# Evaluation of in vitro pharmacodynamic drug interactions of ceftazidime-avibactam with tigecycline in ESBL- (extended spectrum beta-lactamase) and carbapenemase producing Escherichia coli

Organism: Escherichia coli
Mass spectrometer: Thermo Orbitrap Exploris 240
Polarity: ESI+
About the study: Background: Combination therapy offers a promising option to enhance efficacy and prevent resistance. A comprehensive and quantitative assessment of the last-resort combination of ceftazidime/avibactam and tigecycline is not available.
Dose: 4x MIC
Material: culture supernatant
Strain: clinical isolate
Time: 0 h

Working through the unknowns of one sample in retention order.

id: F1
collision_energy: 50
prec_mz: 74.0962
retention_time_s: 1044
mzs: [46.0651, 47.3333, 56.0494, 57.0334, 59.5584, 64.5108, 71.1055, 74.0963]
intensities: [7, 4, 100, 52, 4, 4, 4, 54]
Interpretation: Best ion formula, uncertain: C4H12N+. The spectrum may be mixed.

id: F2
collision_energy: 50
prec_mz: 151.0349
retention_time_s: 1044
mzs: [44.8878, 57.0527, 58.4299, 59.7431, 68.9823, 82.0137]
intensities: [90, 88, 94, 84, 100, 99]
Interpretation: Likely magnesium adduct ion: MgC5H7N2O2+. A better scan would help confirm this. The spectrum may be mixed.

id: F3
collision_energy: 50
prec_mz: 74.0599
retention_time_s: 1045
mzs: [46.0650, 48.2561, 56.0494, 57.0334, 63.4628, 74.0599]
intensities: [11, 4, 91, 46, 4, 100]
ann: ["C2H8N+ loss of CO", null, "C3H6N+ loss of H2O", "C3H5O+ loss of NH3", null, "C3H8NO+ (precursor)"]
Interpretation: Likely formula C3H7NO ([M+H]+, ion C3H8NO+).
Possible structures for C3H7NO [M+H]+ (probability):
  Aminoacetone, CC(=O)CN: 39%
  Propanamide, CCC(N)=O: 9%
  2-aminoprop-2-en-1-ol, C=C(N)CO: 3%
  none of these: 49%
